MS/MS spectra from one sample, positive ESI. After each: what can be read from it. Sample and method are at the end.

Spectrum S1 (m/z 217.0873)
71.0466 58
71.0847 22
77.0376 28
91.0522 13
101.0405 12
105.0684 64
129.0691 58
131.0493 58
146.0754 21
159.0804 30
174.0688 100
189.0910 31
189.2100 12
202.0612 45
Best ion formula, uncertain: C13H13O3+. Eluted at 4.9 min.

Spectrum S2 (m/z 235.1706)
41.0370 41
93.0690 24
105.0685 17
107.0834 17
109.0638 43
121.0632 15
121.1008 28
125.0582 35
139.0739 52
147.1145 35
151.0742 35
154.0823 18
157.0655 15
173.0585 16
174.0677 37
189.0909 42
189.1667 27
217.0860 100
Composition C15H23O2+; not identified further. Some main peaks are unassigned, so the spectrum may be mixed. Eluted at 4.9 min.

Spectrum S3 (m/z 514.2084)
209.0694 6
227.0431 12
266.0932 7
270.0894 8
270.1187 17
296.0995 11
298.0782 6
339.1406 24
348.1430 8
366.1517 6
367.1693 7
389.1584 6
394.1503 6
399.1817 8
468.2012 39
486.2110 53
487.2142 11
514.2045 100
Ion C26H29N5NaO5+, likely [M+Na]+ of C26H29N5O5; structure open. Likely class: Carboxylic acids and derivatives. Another ion of the same compound would help confirm this. Confidence 0.88. Eluted at 4.9 min.

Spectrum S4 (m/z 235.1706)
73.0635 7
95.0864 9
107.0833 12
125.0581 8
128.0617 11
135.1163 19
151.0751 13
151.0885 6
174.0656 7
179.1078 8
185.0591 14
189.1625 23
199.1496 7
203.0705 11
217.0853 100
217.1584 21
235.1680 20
Ion C15H23O2+, likely [M+H]+ of C15H22O2; structure open. Some main peaks are unassigned, so the spectrum may be mixed. Eluted at 4.9 min.

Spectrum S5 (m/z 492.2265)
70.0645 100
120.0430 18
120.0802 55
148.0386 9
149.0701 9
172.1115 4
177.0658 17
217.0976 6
Best ion formula, uncertain: C26H30N5O5+. Confidence 0.68. Eluted at 5.0 min.

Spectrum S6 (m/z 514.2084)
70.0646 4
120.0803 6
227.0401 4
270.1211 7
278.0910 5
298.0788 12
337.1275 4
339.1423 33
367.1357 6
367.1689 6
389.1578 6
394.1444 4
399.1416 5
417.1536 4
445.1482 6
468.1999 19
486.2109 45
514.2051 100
Ion C26H29N5NaO5+, likely [M+Na]+ of C26H29N5O5; structure open. Likely class: Carboxylic acids and derivatives. Another ion of the same compound would help confirm this. Confidence 0.92. Eluted at 5.0 min.

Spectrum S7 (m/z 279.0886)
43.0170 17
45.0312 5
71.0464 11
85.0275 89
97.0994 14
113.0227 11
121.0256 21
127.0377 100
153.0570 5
Ion C14H15O6+, likely [M+H]+ of C14H14O6; structure open. A better scan would help confirm this. Confidence 0.80. Eluted at 4.9 min.
Ranked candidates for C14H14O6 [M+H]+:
- CC=CC=CC=CC(O)=C1C(=O)OC(CC(=O)O)C1=O (in silico) 10%
- none of these 90%

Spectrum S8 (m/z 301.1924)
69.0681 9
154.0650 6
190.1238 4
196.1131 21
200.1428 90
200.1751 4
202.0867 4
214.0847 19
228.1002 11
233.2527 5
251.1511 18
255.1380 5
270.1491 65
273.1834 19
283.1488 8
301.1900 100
Best ion formula, uncertain: C18H25N2O2+. Confidence 0.57. Eluted at 4.9 min.

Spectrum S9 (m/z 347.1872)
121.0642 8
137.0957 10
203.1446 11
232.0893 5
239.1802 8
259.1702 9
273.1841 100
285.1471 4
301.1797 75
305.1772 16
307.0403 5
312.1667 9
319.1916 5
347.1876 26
Ion C20H27O5+, likely [M+H]+ of C20H26O5; structure open. Confidence 0.81. Eluted at 4.9 min.

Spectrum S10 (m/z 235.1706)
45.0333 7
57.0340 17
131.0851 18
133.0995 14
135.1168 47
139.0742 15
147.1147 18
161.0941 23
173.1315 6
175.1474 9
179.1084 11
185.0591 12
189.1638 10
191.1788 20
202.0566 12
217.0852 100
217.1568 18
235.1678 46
Composition C15H23O2+; not identified further. Confidence 0.94. Eluted at 4.9 min.

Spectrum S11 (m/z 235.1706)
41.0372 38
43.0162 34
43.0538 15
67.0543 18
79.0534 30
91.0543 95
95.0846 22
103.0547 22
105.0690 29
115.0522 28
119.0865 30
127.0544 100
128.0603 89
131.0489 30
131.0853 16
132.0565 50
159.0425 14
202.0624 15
Composition C15H23O2+; not identified further. Confidence 0.99. Eluted at 4.9 min.

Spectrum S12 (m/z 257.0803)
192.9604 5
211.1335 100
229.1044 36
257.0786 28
Best ion formula, uncertain: C13H14NaO4+. A better scan would help confirm this. Eluted at 4.8 min.

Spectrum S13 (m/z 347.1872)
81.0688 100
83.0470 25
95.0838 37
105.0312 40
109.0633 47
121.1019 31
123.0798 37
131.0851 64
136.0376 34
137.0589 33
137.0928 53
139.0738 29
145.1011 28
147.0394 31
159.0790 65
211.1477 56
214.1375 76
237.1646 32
Ion C20H27O5+, likely [M+H]+ of C20H26O5; structure open. Confidence 0.77. Eluted at 4.9 min.

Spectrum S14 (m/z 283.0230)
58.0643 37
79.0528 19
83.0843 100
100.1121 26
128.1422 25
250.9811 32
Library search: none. No formula scored well. Low-mass fragments fit 79.0528 C6H7+, 58.0643 C3H8N+. Eluted at 4.8 min.

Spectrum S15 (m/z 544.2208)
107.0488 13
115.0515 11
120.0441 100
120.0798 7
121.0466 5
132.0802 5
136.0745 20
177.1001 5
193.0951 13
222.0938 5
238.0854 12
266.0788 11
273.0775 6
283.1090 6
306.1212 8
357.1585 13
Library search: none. No formula scored well. Low-mass fragments fit 132.0802 C9H10N+, 120.0798 C8H10N+, 107.0488 C7H7O+. Eluted at 4.9 min.

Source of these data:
Species: Aspergillus parvulus
Mass spectrometer: 6545 Q-TOF LC/MS
This injection: strain: IBT 22039; setting: agar plate screening; medium: potato dextrose agar
Title: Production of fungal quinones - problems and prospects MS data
